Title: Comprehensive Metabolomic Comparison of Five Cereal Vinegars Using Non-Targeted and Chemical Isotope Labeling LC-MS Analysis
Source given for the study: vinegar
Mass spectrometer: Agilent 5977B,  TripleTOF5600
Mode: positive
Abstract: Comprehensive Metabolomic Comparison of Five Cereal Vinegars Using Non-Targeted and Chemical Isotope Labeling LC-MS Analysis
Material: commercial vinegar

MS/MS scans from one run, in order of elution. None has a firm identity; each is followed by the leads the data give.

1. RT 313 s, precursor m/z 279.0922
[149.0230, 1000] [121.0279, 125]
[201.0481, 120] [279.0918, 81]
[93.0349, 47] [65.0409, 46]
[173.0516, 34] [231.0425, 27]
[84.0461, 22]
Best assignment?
Composition C18H16OP+; not identified further. Much of the strong signal is not assigned to this ion.

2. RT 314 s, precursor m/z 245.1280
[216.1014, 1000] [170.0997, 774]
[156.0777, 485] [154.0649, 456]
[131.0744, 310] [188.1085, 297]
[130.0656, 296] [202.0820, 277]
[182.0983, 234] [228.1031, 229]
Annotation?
Likely formula C14H16N2O2 ([M+H]+, ion C14H17N2O2+).

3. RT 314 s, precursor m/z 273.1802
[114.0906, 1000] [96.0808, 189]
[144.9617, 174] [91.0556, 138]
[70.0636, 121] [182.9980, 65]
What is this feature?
Ranked ion formulas (unconfirmed): C13H25N2O4+, score 0.58. If right, neutral C13H24N2O4, [M+H]+. Under C13H25N2O4+: assigned ions: 114.0906 C6H12NO+, 96.0808 C6H10N+, 91.0556 C7H7+.

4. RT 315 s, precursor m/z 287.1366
[174.1131, 1000] [C8H16NO3+] [287.1372, 824] [precursor]
[70.0680, 724] [188.0672, 230] [C9H11NNaO2+ loss of C5H9NO]
[86.0954, 205] [140.0702, 135] [C7H10NO2+]
[113.0597, 81] [C6H9O2+] [259.1519, 74]
[72.0802, 65] [C4H10N+] [194.9430, 64]
What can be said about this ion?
Likely formula C14H20N2O3 ([M+Na]+, ion C14H20N2NaO3+). Confidence 0.70.
Structure candidates for C14H20N2O3 [M+Na]+, most likely first: Valylphenylalanine, CC(C)C(N)C(=O)NC(Cc1ccccc1)C(=O)O: 0.21 | Phenylalanylvaline, CC(C)C(NC(=O)C(N)Cc1ccccc1)C(=O)O: 0.06 | CC(C)C(NC(=O)CNCc1ccccc1)C(=O)O: 0.03 | other: 0.70

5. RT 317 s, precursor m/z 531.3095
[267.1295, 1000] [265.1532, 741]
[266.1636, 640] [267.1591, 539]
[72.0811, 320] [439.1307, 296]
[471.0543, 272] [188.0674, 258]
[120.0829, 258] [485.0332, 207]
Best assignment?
Tentative composition C28H41N4O6+. What was isolated is the M+2 isotope of that ion. Confidence 0.62.

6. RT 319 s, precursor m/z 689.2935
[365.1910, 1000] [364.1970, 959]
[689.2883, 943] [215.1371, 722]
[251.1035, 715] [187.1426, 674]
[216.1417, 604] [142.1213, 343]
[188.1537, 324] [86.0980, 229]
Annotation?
Losses from the precursor: C12H20O10 to 365.1910.

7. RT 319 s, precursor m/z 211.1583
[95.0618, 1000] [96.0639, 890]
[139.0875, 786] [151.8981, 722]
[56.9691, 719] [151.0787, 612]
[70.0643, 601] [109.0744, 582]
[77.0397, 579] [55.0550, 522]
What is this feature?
Fragments with one fitting formula: 139.0875 C7H11N2O+.

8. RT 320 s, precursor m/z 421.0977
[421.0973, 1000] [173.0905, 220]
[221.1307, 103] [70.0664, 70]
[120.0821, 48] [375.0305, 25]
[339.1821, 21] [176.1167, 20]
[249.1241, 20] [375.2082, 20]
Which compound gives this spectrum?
Fragments with one fitting formula: 120.0821 C8H10N+, 70.0664 C4H8N+. Commonly read as 120.0821 (phenylalanine immonium), 70.0664 (proline immonium), though other structures fit.

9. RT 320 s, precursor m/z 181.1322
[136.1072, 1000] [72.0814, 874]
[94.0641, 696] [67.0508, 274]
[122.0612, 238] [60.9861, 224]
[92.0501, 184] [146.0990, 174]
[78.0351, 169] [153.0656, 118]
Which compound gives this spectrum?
Fragments with one fitting formula: 92.0501 C6H6N+, 72.0814 C4H10N+.

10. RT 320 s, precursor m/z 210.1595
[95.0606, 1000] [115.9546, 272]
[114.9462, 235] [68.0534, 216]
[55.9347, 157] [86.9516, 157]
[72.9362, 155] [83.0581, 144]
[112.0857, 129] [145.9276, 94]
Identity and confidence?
Likely formula C11H19N3O ([M+H]+, ion C11H20N3O+). Much of the strong signal is not assigned to this ion.

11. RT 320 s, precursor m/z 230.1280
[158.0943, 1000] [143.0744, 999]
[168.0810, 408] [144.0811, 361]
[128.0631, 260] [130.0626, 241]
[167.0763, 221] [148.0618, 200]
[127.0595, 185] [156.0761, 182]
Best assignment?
Likely formula C13H15N3O ([M+H]+, ion C13H16N3O+).

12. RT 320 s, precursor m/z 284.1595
[284.1592, 1000] [precursor] [267.1582, 456] [C13H21N3O3+•]
[97.0793, 314] [238.1570, 251] [C12H20N3O2+ loss of CH2O2]
[252.1326, 232] [123.0924, 199] [C7H11N2+]
[70.0671, 63] [105.0338, 61] [C7H5O+]
[176.0737, 60] [221.1532, 45]
Identity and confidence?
Likely formula C13H21N3O4 ([M+H]+, ion C13H22N3O4+). Confidence 0.74.

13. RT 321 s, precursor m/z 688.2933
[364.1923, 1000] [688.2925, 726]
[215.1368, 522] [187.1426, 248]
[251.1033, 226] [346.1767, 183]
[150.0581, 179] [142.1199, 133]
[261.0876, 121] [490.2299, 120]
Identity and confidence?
Losses from the precursor: C12H20O10 to 364.1923.

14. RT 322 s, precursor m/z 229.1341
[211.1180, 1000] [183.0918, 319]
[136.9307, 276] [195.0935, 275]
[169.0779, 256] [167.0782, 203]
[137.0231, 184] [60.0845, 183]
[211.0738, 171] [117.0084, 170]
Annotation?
Likely formula C14H16N2O ([M+H]+, ion C14H17N2O+). Much of the strong signal is not assigned to this ion.

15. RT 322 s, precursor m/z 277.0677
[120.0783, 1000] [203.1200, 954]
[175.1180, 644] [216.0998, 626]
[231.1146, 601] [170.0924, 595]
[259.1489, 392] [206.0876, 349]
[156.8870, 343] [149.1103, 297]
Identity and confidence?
Not annotated.

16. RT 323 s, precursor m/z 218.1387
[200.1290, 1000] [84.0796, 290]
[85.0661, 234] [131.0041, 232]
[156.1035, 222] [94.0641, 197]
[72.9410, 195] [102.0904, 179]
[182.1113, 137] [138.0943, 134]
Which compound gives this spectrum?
Composition C10H20NO4+; not identified further.

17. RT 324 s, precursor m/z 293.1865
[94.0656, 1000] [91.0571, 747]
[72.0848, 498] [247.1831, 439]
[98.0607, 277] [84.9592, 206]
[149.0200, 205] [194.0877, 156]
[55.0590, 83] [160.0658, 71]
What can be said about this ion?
Losses from the precursor: CH2O2 to 247.1831. Fragments with one fitting formula: 98.0607 C5H8NO+, 94.0656 C6H8N+.

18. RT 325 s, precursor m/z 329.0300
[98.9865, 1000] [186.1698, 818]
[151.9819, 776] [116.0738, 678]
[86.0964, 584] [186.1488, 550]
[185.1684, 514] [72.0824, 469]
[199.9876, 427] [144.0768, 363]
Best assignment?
Losses from the precursor: C5H7NO3 to 199.9876. Fragments with one fitting formula: 86.0964 C5H12N+. Commonly read as 86.0964 (leucine or isoleucine immonium), though other structures fit.

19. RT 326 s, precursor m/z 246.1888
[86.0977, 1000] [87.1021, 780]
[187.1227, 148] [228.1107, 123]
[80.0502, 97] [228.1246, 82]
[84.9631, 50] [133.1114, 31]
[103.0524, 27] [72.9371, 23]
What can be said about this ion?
Fragments with one fitting formula: 86.0977 C5H12N+. Commonly read as 86.0977 (leucine or isoleucine immonium), though other structures fit.

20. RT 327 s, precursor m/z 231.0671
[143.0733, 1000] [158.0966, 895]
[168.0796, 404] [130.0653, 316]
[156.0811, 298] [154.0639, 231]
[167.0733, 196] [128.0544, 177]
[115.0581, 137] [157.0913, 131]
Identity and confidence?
Fragments with one fitting formula: 156.0811 C11H10N+, 130.0653 C9H8N+. Commonly read as 130.0653 (indole methylene), though other structures fit.

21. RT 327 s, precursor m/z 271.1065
[154.0616, 1000] [C8H10O3+•] [170.0962, 600] [C12H12N+]
[168.0814, 597] [C12H10N+] [205.0638, 439]
[196.0834, 322] [C9H12N2O3+•] [167.0682, 298]
[167.0786, 298] [229.2181, 116]
[155.0649, 96] [57.0734, 58]
Best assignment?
Tentative composition C15H15N2O3+. This ion alone may not settle the call. Confidence 0.77.

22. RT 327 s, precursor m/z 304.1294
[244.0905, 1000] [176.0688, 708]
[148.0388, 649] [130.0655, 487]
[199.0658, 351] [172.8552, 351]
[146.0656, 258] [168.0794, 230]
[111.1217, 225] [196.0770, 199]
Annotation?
Tentative composition C15H18N3O4+. Much of the strong signal is not assigned to this ion.

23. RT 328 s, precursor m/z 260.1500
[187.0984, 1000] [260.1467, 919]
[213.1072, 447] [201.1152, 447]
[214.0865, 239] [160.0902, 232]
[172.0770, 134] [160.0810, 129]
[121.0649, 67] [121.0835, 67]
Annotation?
No annotation.

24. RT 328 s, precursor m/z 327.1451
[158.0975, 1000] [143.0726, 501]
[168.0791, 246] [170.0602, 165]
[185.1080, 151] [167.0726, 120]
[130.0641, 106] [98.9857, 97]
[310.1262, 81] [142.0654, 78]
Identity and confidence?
Fragments with one fitting formula: 158.0975 C11H12N+, 142.0654 C10H8N+.

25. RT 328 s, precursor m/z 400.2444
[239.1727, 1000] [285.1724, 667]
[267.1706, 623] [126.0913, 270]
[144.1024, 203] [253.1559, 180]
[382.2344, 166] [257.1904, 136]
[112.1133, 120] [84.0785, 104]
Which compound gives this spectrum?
Losses from the precursor: H2O to 382.2344. Fragments with one fitting formula: 112.1133 C7H14N+.

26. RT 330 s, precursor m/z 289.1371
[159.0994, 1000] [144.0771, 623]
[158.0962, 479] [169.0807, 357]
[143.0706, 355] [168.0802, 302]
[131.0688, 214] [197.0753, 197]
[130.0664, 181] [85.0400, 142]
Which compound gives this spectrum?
Composition C15H18N3O3+; not identified further. What was isolated is the M+1 isotope of that ion. Confidence 0.92.

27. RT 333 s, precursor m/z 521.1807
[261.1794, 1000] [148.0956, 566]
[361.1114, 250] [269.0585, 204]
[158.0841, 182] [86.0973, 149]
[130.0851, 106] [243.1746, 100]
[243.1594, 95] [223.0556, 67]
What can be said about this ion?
Fragments with one fitting formula: 86.0973 C5H12N+.

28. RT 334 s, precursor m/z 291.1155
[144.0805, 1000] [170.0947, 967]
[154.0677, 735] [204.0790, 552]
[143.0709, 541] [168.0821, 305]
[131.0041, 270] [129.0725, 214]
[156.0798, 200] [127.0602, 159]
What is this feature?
Fragments with one fitting formula: 144.0805 C10H10N+.

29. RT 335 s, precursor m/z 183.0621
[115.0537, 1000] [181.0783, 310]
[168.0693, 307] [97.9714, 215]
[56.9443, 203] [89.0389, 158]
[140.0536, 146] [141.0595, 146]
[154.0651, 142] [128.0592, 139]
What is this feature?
Tentative composition C7H12NaO4+. This spectrum alone may not be enough to confirm it.

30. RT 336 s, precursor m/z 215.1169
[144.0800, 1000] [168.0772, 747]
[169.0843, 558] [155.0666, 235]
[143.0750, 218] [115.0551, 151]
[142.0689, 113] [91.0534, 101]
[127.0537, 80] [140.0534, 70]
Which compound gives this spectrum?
Likely formula C13H14N2O ([M+H]+, ion C13H15N2O+). Much of the strong signal is not assigned to this ion.
